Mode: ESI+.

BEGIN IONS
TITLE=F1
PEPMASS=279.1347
91.0570 10
97.0195 5
134.0764 7
146.0603 9 C9H8NO+
147.0906 100 C9H11N2+
148.0889 11
166.0822 5
200.0701 7 C12H10NO2+ (C2H9NO2 lost)
260.1018 4
END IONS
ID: Ion formula probably C14H19N2O4+. tR 76 s.
Chance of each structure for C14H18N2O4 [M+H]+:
  alpha-ribazole, Cc1cc2ncn(C3OC(CO)C(O)C3O)c2cc1C 32%
  something else 68%

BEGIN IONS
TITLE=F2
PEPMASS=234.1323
91.0451 7
104.0512 7 C7H6N+
108.0495 17
123.0630 7
133.0462 20
150.0753 100 C5H12NO4+ (C5H8O lost)
151.0786 17
160.0829 5
162.0781 14
189.1093 8
END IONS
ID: Ion formula probably C10H20NO5+. A better scan would help confirm this. tR 76 s.

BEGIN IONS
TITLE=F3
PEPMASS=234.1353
133.0527 10
150.0749 100 C5H12NO4+ (C5H8O lost)
151.0730 19
162.0813 6
216.1214 9 C10H18NO4+ (H2O lost)
END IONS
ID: Ion formula probably C10H20NO5+. tR 78 s.

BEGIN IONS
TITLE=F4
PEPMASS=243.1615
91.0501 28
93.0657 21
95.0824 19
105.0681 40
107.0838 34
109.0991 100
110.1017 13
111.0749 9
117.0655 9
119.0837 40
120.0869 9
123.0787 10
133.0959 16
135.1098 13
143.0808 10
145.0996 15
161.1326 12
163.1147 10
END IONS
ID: Ion formula probably C13H23O4+. Much of the strong signal is not assigned to this ion. tR 99 s.

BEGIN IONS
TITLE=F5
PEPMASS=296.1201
135.0656 16 C6H7N4+
149.0636 10 C6H13O2S+
165.0231 27 C6H5N4S+
194.0486 15 C7H8N5S+
197.0369 18 C8H9N2O2S+ (C4H9N3 lost)
199.0996 6
214.1088 11 C11H12N5+ (CH6O2S lost)
216.0882 9 C10H10N5O+ (C2H8OS lost)
231.0779 9
232.0736 9
245.0660 9
246.0809 100 C11H12N5S+ (CH6O2 lost)
247.0840 12
248.0895 7
260.1005 11
263.0853 22
264.0897 11
278.1115 10
END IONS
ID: Ion formula probably C12H18N5O2S+. tR 105 s.

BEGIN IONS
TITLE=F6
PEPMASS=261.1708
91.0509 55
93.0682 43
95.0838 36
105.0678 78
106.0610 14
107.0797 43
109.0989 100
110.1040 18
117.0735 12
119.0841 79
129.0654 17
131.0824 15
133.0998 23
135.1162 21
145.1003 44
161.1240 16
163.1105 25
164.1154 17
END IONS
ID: No confident formula. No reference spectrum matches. tR 108 s.

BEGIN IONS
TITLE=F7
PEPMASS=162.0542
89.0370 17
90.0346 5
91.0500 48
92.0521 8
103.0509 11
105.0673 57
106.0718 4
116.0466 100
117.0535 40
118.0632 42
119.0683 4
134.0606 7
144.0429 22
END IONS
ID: Losses from the precursor: H2O to 144.0429, CO2 to 118.0632, CH2O2 to 116.0466. No confident formula. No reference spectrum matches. tR 122 s.

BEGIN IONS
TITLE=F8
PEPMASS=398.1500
182.0478 48
184.0426 6 C8H10NO2S+
231.0708 6
248.0971 22
266.1078 100 C11H16N5OS+
267.1060 15
268.1060 7
305.1343 23
END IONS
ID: [M+H]+ of C16H23N5O5S; best candidate, uncertain: 2-Methylthioribosyl-trans-zeatin, CSc1nc(NCC=C(C)CO)c2ncn(C3OC(CO)C(O)C3O)c2n1. tR 128 s.
Chance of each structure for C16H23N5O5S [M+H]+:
  2-Methylthioribosyl-trans-zeatin, CSc1nc(NCC=C(C)CO)c2ncn(C3OC(CO)C(O)C3O)c2n1 66%
  something else 34%

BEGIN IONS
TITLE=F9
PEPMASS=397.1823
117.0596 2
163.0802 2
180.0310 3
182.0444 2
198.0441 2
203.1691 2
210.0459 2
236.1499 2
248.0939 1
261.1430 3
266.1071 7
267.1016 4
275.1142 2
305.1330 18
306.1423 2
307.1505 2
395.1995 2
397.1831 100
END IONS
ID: Candidate ion formulas, none certain: C19H29N2O5S+ 0.10. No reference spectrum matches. tR 134 s.

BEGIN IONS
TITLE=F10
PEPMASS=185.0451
91.0507 5
92.0529 4
92.9934 100
93.9953 5
95.0080 13
109.0641 5
109.9928 6
120.9905 67
121.9952 15
125.0221 13 C6H5O3+ (C2H4O2 lost)
139.0018 26
153.0172 64 C7H5O4+ (CH4O lost)
154.0231 7
END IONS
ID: Ion formula probably C8H9O5+. The call may need more than this one scan. tR 138 s.

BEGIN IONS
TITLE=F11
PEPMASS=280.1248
148.0614 19 C6H6N5+
153.0516 9
156.9702 6
179.0293 5 C8H7N2OS+
181.0395 15
195.0693 9 C8H11N4S+ (C4H7NO lost)
196.0648 100 C7H10N5S+ (C5H8O lost)
197.0682 15
208.0720 9
214.1141 6
217.0812 6
219.0759 8
221.1941 6
229.0488 5
245.0919 8
246.0778 11 C11H12N5S+ (CH6O lost)
261.0988 9
262.1090 15 C12H16N5S+ (H2O lost)
END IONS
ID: C12H18N5OS+; most likely C12H17N5OS as [M+H]+. No structure assigned. Class: Imidazopyrimidines. A better scan would help confirm this. tR 148 s.

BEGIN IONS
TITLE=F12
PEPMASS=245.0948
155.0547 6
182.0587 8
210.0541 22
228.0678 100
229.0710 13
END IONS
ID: Losses from the precursor: NH3 to 228.0678. Candidate ion formulas, none certain: C13H13N2O3+ 0.70; C10H17N2O3S+ 0.09. The first would be C13H12N2O3 as [M+H]+. Assuming C13H13N2O3+: main product ions: 228.0678 C13H10NO3+, 210.0541 C13H8NO2+, 182.0587 C12H8NO+. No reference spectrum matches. tR 149 s.

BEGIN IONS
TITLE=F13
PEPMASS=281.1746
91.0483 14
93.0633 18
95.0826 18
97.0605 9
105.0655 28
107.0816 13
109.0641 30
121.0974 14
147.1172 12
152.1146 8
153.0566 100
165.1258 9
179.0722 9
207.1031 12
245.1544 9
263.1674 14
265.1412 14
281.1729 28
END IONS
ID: C16H25O4+; most likely C16H24O4 as [M+H]+. No structure assigned. Much of the strong signal is not assigned to this ion. tR 153 s.

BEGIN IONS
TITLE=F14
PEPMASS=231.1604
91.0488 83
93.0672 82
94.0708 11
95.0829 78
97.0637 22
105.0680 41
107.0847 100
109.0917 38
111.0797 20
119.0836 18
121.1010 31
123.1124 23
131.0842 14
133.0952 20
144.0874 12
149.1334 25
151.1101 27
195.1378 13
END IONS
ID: Losses from the precursor: 2 H2O to 195.1378. No confident formula. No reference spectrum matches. tR 156 s.

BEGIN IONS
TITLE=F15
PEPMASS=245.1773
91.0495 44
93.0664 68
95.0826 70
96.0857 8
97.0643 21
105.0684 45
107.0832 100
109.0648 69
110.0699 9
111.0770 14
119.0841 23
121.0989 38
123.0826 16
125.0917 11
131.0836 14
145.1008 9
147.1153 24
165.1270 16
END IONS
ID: Ion formula C13H25O4+; adduct and structure open. Another ion of the same compound would help confirm this. Much of the strong signal is not assigned to this ion. tR 178 s.

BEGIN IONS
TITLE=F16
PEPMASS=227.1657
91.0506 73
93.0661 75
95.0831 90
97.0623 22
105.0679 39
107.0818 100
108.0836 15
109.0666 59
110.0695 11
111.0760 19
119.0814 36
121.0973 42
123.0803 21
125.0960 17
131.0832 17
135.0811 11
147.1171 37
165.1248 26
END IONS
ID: C13H23O3+; most likely C13H22O3 as [M+H]+. No structure assigned. Much of the strong signal is not assigned to this ion. tR 178 s.

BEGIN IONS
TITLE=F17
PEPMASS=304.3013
91.0525 17 C7H7+
95.0824 6
130.0627 6
160.0807 4
212.2358 53 C14H30N+ (C7H8 lost)
213.2338 9
224.1331 5
245.1115 4
251.0901 6
259.1055 4
267.1169 4
284.2987 5
288.0801 10
304.3022 100 C21H38N+ (precursor)
END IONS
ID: Likely Benzododecinium, CCCCCCCCCCCC[N+](C)(C)Cc1ccccc1 or a close isomer (C21H38N, [M]+). tR 242 s.
Chance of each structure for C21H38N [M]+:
  Benzododecinium, CCCCCCCCCCCC[N+](C)(C)Cc1ccccc1 89%
  something else 11%

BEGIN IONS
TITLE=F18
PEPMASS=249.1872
133.0670 4
137.0589 42 C8H9O2+
193.1213 84 C12H17O2+ from *c1cc(C(C)=O)cc(C(C)(C)C)c1O
194.1257 15
249.1869 100 C16H25O2+ (precursor)
END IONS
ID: Likely 3',5'-Bis(tert-butyl)-4'-hydroxyacetophenone, CC(=O)c1cc(C(C)(C)C)c(O)c(C(C)(C)C)c1 (C16H24O2, [M+H]+). tR 256 s.
Chance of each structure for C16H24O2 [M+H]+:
  3',5'-Bis(tert-butyl)-4'-hydroxyacetophenone, CC(=O)c1cc(C(C)(C)C)c(O)c(C(C)(C)C)c1 85%
  1-(3,5-dibutyl-4-hydroxyphenyl)ethanone, CCCCc1cc(C(C)=O)cc(CCCC)c1O 4%
  something else 11%

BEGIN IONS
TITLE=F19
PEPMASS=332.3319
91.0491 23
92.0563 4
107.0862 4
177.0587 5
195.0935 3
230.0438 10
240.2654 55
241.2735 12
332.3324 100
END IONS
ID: Ion formula C23H42N+; adduct and structure open. tR 266 s.

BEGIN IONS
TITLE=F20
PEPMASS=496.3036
98.9826 7 H4O4P+
109.0980 13
129.0142 7
139.0903 6
195.0900 7
251.1854 5 C12H27O5+
279.1632 6
325.2753 95 C20H37O3+
326.2798 35
353.2998 8
355.2850 100 C21H39O4+
356.2890 30
357.2782 8
365.1473 5
419.1777 8
437.1884 9
477.2702 6
494.3327 5
END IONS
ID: Ion formula probably C23H47NO8P+. Class: Glycerophospholipids. tR 272 s.

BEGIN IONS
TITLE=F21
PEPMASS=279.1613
121.0213 11
149.0222 100 C8H5O3+
150.0209 13
232.2138 5
263.1435 5
END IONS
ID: C16H23O4+; most likely C16H22O4 as [M+H]+. No structure assigned. Class: Benzene and substituted derivatives. tR 275 s.
Chance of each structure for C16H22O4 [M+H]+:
  Diisobutyl phthalate, CC(C)COC(=O)c1ccccc1C(=O)OCC(C)C 27%
  Dibutyl phthalate, CCCCOC(=O)c1ccccc1C(=O)OCCCC 5%
  Octyl hydrogen phthalate, CCCCCCCCOC(=O)c1ccccc1C(=O)O 4%
  something else 64%

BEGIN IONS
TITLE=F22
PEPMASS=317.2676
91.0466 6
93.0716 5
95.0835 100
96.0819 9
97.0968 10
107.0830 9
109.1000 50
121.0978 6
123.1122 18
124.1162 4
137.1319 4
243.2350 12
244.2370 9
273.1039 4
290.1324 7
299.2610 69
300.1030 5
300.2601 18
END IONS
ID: Ion formula C18H37O4+; adduct and structure open. Much of the strong signal is not assigned to this ion. tR 297 s.

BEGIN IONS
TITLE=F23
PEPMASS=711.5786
367.2822 100
368.2873 23
369.2872 5
537.4794 7 C32H66NaO4+
709.5091 14
END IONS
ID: C40H80NaO8+; most likely C20H40O4 as [2M+Na]+. No structure assigned. Another ion of the same compound would help confirm this. tR 330 s.

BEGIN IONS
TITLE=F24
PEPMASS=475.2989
251.0471 60
252.0488 10
307.1101 73 C16H20O4P+
308.1162 20
363.1717 100 C20H28O4P+
364.1815 23
419.2343 8 C24H36O4P+ (C4H8 lost)
472.3447 4
473.3486 8
END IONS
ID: [M+H]+ of C28H43O4P; best candidate, uncertain: bis(2,4-ditert-butylphenyl) hydrogen phosphate, CC(C)(C)c1ccc(OP(=O)(O)Oc2ccc(C(C)(C)C)cc2C(C)(C)C)c(C(C)(C)C)c1. tR 331 s.
Chance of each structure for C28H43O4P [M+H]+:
  bis(2,4-ditert-butylphenyl) hydrogen phosphate, CC(C)(C)c1ccc(OP(=O)(O)Oc2ccc(C(C)(C)C)cc2C(C)(C)C)c(C(C)(C)C)c1 56%
  something else 44%

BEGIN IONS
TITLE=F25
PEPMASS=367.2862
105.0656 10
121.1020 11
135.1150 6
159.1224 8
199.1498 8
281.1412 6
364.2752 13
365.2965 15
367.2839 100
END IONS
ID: Ion formula probably C20H40NaO4+. Another ion of the same compound would help confirm this. tR 332 s.

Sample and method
Species: Streptomyces sp. QL37
Instrument: microTOF LC
Preparation in this study: Culture extracts diluted 1:10 and analysed by microTOF LC-MS; media controls diluted 1:10 or 1:100.
Run details: medium: minimal medium (MM); genotype: knockout of lugOIV
Title: Streptomyces species QL37 standards
